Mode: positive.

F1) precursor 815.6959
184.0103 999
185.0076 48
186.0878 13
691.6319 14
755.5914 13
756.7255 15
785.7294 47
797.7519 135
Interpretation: Ion formula probably C47H96N2O6P+. This scan alone may not settle the call. Retention time: 23.7 min.

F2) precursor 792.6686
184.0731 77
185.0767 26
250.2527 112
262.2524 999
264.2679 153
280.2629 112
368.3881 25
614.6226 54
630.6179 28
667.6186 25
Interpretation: Tentatively the lipid HexCer 42:2;O2 (C48H91NO8, [M+H-H2O]+). Estimated probability 0.61. Retention time: 23.7 min.
Peak assignments: 250.2527 C17H32N+; 262.2524 C18H32N+; 264.2679 C18H34N+; 280.2629 C18H34NO+; 614.6226 C42H80NO+

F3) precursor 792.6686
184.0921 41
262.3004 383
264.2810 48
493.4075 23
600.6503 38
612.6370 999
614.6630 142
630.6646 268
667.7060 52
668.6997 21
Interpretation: Composition C48H90NO7+; not identified further. This scan alone may not settle the call. Retention time: 23.7 min.

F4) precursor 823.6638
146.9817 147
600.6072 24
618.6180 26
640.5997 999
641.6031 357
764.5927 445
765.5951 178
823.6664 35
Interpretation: C46H93N2NaO6P+; most likely C46H93N2O6P as [M+Na]+. No structure assigned. Class: Sphingolipids. Estimated probability 0.90. Retention time: 23.7 min.
Peak assignments: 146.9817 C2H5NaO4P+; 764.5927 C43H84NNaO6P+ (loss of C3H9N); 823.6664 C46H93N2NaO6P+ precursor

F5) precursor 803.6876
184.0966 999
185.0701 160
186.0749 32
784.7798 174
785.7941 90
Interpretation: Tentatively the lipid SM 41:1;O2 (C46H93N2O6P, [M+H]+). The selected precursor is its M+2 isotope peak. Estimated probability 0.64. Retention time: 23.8 min.

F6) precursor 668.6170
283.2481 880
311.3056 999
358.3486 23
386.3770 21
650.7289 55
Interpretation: Ion formula probably C41H82NO5+. This scan alone may not settle the call. Retention time: 23.8 min.

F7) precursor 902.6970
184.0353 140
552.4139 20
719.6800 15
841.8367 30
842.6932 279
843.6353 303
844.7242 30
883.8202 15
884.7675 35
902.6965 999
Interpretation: Ion formula probably C54H97NO7P+. This scan alone may not settle the call. Retention time: 23.8 min.

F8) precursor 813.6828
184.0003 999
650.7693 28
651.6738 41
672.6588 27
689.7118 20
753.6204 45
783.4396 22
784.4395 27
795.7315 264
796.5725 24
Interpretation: Probably SM 42:2;O2, C47H93N2O6P, as [M+H]+. This scan alone may not settle the call. Estimated probability 0.79. Retention time: 23.9 min.
Peak assignments: 184.0003 C3H7NO6P+; 651.6738 C42H87N2O2+

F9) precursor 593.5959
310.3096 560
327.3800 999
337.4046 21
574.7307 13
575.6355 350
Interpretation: Ion formula probably C38H77N2O2+. Some main peaks are unassigned, so the spectrum may be mixed. Retention time: 24.0 min.

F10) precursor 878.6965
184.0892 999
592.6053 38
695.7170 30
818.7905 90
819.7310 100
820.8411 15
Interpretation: Ion formula probably C52H97NO7P+. This scan alone may not settle the call. Retention time: 24.0 min.

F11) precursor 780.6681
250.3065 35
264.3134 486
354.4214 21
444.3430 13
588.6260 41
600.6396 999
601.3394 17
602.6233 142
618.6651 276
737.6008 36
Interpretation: Ion formula probably C47H90NO7+. This scan alone may not settle the call. Retention time: 24.0 min.

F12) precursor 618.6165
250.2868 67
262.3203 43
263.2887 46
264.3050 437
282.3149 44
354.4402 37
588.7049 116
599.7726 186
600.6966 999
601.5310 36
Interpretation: Composition C41H80NO2+; not identified further. This scan alone may not settle the call. Some main peaks are unassigned, so the spectrum may be mixed. Retention time: 24.1 min.

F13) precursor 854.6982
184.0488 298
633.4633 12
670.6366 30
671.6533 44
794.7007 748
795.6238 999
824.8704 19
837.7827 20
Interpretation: Ion formula probably C50H97NO7P+. This scan alone may not settle the call. Estimated probability 0.70. Retention time: 24.2 min.
Peak assignments: 795.6238 C47H88O7P+ (loss of C3H9N)

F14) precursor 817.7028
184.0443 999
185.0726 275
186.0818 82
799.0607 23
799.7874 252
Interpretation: Ion formula probably C47H96N2O6P+. The selected precursor is its M+2 isotope peak. Retention time: 24.2 min.

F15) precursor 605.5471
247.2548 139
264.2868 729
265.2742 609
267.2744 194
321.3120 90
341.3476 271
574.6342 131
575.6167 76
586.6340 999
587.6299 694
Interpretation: Ion formula probably C39H73O4+. This scan alone may not settle the call. Retention time: 24.4 min.

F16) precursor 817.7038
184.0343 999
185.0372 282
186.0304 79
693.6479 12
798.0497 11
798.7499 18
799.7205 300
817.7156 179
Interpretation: Ion formula probably C47H96N2O6P+. The selected precursor is its M+2 isotope peak. Retention time: 24.4 min.

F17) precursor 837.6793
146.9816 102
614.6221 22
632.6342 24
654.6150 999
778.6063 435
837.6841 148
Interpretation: Probably SM 42:1;O2, C47H95N2O6P, as [M+Na]+. Estimated probability 0.83. Retention time: 24.4 min.
Peak assignments: 146.9816 C2H5NaO4P+; 778.6063 C44H86NNaO6P+ (loss of C3H9N); 837.6841 C47H95N2NaO6P+ precursor

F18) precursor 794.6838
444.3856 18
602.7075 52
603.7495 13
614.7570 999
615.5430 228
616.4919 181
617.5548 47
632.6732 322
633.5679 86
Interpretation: Composition C48H92NO7+; not identified further. This scan alone may not settle the call. Some main peaks are unassigned, so the spectrum may be mixed. Retention time: 24.4 min.

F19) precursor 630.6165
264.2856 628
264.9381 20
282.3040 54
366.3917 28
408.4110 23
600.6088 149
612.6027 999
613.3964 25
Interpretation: Ion formula probably C42H80NO2+. This scan alone may not settle the call. Retention time: 24.5 min.

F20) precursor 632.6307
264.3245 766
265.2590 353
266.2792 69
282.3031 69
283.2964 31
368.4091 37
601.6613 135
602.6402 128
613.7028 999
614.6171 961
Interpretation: Likely inorganic or metal-containing ion. Estimated probability 0.80. Retention time: 24.5 min.

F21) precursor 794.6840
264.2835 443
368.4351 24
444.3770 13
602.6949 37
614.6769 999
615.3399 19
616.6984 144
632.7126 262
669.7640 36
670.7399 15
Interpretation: Composition C48H92NO7+; not identified further. This scan alone may not settle the call. Retention time: 24.6 min.

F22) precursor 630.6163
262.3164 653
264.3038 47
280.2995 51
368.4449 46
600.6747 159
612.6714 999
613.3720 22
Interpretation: Composition C42H80NO2+; not identified further. This scan alone may not settle the call. Some main peaks are unassigned, so the spectrum may be mixed. Retention time: 24.6 min.

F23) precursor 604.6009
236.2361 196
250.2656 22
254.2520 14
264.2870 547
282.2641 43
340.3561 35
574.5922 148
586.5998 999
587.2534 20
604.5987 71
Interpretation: Ion formula probably C40H78NO2+. Some main peaks are unassigned, so the spectrum may be mixed. Retention time: 24.6 min.

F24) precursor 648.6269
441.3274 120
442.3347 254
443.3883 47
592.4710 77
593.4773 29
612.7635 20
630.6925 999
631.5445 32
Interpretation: Ion formula probably C42H82NO3+. This scan alone may not settle the call. Retention time: 24.6 min.

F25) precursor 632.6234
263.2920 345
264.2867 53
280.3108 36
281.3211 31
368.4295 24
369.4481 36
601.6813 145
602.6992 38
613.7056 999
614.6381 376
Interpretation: Ion formula probably C42H80NO2+. The selected precursor is its M+2 isotope peak. Retention time: 24.7 min.

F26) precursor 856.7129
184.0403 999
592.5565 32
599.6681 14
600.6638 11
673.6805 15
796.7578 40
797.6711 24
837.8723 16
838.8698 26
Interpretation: Ion formula probably C50H99NO7P+. This scan alone may not settle the call. Retention time: 24.7 min.

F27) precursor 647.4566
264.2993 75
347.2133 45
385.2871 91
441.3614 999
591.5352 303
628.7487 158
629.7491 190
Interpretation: C42H64O3P+; most likely C42H63O3P as [M+H]+. No structure assigned. Class: Benzene and substituted derivatives. This scan alone may not settle the call. Estimated probability 0.89. Retention time: 24.8 min.
Structure candidates for C42H63O3P [M+H]+, most likely first: 0.38 Irgafos 168, CC(C)(C)c1ccc(OP(Oc2ccc(C(C)(C)C)cc2C(C)(C)C)Oc2ccc(C(C)(C)C)cc2C(C)(C)C)c(C(C)(C)C)c1; 0.03 tris(3,5-ditert-butylphenyl) phosphite, CC(C)(C)c1cc(OP(Oc2cc(C(C)(C)C)cc(C(C)(C)C)c2)Oc2cc(C(C)(C)C)cc(C(C)(C)C)c2)cc(C(C)(C)C)c1; 0.59 something else

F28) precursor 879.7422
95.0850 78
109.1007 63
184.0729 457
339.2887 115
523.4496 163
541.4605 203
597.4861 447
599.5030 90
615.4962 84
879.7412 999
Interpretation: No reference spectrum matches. Formula: undetermined. Low-mass fragments fit 109.1007 C8H13+, 95.0850 C7H11+. Retention time: 24.8 min.

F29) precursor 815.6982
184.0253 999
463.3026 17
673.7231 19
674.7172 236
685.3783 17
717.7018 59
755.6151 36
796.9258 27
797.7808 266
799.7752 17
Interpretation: Composition C47H96N2O6P+; not identified further. This scan alone may not settle the call. Retention time: 24.9 min.

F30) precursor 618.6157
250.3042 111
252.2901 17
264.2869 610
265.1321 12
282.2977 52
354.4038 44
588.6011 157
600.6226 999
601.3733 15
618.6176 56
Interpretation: Composition C41H80NO2+; not identified further. This scan alone may not settle the call. Some main peaks are unassigned, so the spectrum may be mixed. Retention time: 25.0 min.

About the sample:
Organism or sample type: Homo sapiens
Instrument: LTQ Velos ETD
Sample: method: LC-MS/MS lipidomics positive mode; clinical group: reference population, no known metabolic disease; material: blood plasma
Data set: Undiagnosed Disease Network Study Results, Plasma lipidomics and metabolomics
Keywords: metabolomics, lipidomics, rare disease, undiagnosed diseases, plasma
